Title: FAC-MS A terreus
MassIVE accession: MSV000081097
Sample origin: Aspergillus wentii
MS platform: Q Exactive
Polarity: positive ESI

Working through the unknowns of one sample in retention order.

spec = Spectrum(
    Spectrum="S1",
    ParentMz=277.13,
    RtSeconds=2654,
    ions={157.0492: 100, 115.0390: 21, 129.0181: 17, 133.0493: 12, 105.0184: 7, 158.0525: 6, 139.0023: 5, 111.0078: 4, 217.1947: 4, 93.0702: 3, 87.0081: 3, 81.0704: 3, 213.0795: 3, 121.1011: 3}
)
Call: Fragments with one fitting formula: 129.0181 C5H5O4+, 115.0390 C5H7O3+, 105.0184 C3H5O4+.

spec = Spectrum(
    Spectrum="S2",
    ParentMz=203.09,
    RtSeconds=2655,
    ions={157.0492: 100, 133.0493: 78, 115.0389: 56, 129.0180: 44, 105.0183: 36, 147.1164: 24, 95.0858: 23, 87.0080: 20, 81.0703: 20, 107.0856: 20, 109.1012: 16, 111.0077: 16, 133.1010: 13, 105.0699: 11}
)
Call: Fragments with one fitting formula: 157.0492 C7H9O4+, 133.1010 C10H13+, 133.0493 C5H9O4+, 129.0180 C5H5O4+, 115.0389 C5H7O3+, 105.0699 C8H9+, 105.0183 C3H5O4+, 95.0858 C7H11+, 87.0080 C3H3O3+.

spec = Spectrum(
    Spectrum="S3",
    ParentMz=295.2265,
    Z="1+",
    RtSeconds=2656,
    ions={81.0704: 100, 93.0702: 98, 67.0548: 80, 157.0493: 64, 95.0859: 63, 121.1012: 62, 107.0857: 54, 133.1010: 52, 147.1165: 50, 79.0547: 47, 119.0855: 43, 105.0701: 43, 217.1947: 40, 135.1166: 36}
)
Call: Fragments with one fitting formula: 147.1165 C11H15+, 135.1166 C10H15+, 133.1010 C10H13+, 119.0855 C9H11+, 107.0857 C8H11+, 105.0701 C8H9+, 95.0859 C7H11+, 93.0702 C7H9+.

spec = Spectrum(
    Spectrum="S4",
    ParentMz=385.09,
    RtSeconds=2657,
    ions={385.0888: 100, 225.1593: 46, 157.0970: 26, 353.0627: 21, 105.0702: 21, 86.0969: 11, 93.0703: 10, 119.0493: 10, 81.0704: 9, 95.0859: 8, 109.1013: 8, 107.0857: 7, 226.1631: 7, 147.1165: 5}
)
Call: Fragments with one fitting formula: 157.0970 C7H13N2O2+, 147.1165 C11H15+, 109.1013 C8H13+, 107.0857 C8H11+, 105.0702 C8H9+.

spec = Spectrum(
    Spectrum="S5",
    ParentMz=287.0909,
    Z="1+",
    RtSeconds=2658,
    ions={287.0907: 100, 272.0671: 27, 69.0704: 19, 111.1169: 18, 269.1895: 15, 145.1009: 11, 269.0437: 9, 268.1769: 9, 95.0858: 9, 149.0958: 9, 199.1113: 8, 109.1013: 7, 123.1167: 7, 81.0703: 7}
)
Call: Fragments with one fitting formula: 149.0958 C10H13O+, 145.1009 C11H13+, 109.1013 C8H13+, 95.0858 C7H11+.

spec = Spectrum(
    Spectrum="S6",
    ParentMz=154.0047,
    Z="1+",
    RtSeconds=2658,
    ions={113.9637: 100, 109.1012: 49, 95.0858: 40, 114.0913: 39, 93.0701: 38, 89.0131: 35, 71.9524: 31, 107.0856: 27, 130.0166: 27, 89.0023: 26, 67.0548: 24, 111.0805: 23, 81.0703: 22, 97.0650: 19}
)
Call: No confident match or formula.

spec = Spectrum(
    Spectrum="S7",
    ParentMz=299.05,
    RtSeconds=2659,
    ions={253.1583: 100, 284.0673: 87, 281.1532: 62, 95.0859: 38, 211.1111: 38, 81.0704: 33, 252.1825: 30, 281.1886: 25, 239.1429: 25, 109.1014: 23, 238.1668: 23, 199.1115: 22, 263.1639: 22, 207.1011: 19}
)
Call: Fragments with one fitting formula: 95.0859 C7H11+.

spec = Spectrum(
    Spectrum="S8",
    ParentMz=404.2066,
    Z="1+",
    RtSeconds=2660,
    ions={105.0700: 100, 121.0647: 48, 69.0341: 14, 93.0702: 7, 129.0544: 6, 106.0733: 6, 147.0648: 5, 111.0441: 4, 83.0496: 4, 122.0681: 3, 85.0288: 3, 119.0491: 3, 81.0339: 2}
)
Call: Fragments with one fitting formula: 147.0648 C6H11O4+, 129.0544 C6H9O3+, 121.0647 C8H9O+, 105.0700 C8H9+, 93.0702 C7H9+.

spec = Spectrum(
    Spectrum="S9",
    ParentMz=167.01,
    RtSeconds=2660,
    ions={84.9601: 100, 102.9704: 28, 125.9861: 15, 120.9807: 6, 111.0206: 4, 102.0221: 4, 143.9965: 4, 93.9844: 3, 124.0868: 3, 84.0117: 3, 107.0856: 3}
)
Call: Likely calcium adduct ion: CaC3H8N2O2Na+. Confidence 0.86.

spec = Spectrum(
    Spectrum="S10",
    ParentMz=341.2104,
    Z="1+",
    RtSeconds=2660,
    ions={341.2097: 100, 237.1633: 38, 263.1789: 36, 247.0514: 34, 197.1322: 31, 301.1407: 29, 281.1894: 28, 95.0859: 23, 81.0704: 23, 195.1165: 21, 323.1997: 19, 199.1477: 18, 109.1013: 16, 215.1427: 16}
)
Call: Likely calcium adduct ion: CaC14H34N2O3Na+. Confidence 0.50.

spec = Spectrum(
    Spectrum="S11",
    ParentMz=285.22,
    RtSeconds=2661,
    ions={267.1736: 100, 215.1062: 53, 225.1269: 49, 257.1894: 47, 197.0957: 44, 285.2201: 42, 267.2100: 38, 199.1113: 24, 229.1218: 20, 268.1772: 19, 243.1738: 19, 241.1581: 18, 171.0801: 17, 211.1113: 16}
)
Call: No annotation.

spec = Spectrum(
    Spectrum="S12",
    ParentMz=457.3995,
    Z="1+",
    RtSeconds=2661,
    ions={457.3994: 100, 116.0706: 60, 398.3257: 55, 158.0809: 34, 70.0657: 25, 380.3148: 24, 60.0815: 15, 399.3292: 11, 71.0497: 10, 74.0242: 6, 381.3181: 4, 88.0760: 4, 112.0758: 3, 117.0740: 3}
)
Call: Fragments with one fitting formula: 158.0809 C7H12NO3+, 116.0706 C5H10NO2+, 112.0758 C6H10NO+, 88.0760 C4H10NO+.

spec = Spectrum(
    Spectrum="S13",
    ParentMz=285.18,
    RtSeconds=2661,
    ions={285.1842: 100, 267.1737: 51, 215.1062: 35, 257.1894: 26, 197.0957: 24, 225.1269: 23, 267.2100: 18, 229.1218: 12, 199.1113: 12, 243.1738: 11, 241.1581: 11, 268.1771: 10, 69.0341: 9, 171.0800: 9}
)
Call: Not annotated.

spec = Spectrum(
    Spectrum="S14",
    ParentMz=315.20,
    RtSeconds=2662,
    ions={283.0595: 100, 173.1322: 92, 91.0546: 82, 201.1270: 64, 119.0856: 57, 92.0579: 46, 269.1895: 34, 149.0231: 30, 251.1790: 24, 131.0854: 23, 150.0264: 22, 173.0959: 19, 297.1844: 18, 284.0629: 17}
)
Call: Unassigned.

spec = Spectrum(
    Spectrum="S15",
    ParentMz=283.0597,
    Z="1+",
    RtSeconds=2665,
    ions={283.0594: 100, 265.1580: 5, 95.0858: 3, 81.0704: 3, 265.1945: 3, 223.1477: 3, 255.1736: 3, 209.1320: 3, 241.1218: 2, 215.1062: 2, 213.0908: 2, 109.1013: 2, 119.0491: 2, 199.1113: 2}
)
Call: Fragments with one fitting formula: 95.0858 C7H11+.

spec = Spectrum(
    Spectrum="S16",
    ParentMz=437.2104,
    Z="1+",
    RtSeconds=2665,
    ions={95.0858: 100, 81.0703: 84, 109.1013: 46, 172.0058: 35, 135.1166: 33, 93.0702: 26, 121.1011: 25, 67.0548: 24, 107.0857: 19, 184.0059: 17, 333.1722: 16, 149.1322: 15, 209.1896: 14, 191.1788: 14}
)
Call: Fragments with one fitting formula: 149.1322 C11H17+, 135.1166 C10H15+, 109.1013 C8H13+, 107.0857 C8H11+, 95.0858 C7H11+, 93.0702 C7H9+.

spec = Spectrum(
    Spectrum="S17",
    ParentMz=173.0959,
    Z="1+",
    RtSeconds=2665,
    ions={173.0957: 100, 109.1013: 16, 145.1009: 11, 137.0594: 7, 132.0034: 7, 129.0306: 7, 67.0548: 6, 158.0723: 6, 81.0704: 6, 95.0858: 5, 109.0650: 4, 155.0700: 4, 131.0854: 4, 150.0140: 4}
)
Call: Fragments with one fitting formula: 145.1009 C11H13+, 131.0854 C10H11+, 109.1013 C8H13+, 95.0858 C7H11+.

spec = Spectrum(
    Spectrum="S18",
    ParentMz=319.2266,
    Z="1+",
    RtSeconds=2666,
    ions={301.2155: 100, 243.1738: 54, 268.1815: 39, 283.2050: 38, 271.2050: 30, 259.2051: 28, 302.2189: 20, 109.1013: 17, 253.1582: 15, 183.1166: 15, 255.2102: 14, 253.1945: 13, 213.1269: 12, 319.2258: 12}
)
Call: Fragments with one fitting formula: 109.1013 C8H13+.

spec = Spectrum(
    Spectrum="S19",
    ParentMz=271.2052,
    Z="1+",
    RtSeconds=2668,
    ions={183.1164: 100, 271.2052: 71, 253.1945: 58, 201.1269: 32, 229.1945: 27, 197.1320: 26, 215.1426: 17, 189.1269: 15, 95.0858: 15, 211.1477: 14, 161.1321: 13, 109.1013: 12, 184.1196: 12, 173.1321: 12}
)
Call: Fragments with one fitting formula: 173.1321 C13H17+, 161.1321 C12H17+, 109.1013 C8H13+, 95.0858 C7H11+.

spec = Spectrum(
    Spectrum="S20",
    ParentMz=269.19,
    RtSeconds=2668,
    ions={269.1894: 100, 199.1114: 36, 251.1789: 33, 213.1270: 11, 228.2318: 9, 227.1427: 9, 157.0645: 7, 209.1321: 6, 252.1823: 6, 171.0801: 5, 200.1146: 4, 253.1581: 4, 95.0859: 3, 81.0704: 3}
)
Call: Fragments with one fitting formula: 95.0859 C7H11+.

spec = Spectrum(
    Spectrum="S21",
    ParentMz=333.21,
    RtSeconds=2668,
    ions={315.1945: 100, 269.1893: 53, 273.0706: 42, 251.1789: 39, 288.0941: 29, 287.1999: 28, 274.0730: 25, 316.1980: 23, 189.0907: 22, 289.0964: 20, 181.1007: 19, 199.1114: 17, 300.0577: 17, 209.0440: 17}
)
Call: Likely calcium adduct ion: CaC17H34O2Na+. Confidence 0.63.

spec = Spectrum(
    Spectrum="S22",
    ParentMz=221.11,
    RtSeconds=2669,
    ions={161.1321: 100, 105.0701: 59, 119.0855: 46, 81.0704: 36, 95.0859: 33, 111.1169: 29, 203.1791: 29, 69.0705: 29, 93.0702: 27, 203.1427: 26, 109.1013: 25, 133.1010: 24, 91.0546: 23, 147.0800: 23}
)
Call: Fragments with one fitting formula: 161.1321 C12H17+, 133.1010 C10H13+, 119.0855 C9H11+, 109.1013 C8H13+, 105.0701 C8H9+, 95.0859 C7H11+, 93.0702 C7H9+, 91.0546 C7H7+. Possible markers: 91.0546 (benzyl or tropylium).

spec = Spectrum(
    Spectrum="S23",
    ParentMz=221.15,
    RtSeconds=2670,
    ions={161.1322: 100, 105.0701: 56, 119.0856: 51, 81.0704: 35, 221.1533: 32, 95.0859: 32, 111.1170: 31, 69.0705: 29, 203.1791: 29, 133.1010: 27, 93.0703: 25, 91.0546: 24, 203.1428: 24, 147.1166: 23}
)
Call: Fragments with one fitting formula: 111.1170 C8H15+.

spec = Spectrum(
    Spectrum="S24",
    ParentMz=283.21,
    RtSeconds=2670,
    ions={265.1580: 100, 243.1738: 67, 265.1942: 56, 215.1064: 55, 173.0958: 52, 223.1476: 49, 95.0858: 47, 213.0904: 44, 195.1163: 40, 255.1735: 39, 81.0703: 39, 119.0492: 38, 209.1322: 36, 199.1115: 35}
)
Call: Fragments with one fitting formula: 95.0858 C7H11+.

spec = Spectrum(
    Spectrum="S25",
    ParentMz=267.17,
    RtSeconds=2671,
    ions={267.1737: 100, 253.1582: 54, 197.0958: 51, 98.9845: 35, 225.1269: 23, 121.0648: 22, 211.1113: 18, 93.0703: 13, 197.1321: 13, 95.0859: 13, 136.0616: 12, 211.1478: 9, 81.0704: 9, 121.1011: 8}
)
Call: Fragments with one fitting formula: 121.0648 C8H9O+.

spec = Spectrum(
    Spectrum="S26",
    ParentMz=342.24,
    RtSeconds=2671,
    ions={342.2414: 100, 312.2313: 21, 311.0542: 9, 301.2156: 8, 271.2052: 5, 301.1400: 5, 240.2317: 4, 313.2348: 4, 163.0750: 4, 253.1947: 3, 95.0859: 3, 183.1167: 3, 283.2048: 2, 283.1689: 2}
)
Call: Fragments with one fitting formula: 95.0859 C7H11+.

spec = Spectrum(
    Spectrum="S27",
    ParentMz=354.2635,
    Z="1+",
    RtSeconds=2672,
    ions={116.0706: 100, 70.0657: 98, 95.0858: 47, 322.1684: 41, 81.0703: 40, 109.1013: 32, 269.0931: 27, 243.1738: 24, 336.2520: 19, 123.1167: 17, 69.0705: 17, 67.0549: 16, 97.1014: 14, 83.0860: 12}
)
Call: Fragments with one fitting formula: 123.1167 C9H15+, 116.0706 C5H10NO2+, 109.1013 C8H13+, 97.1014 C7H13+, 95.0858 C7H11+.

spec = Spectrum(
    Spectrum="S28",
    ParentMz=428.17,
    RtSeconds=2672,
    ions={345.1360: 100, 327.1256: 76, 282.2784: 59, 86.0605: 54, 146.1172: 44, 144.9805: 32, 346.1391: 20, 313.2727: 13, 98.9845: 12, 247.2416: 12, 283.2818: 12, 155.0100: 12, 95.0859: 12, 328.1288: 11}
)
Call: Fragments with one fitting formula: 146.1172 C7H16NO2+, 95.0859 C7H11+.

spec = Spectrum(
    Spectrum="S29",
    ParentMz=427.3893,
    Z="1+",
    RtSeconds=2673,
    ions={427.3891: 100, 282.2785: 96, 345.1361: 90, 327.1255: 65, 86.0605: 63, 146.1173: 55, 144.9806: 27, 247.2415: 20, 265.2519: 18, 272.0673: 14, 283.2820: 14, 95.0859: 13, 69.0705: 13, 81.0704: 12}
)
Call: Fragments with one fitting formula: 146.1173 C7H16NO2+, 95.0859 C7H11+.
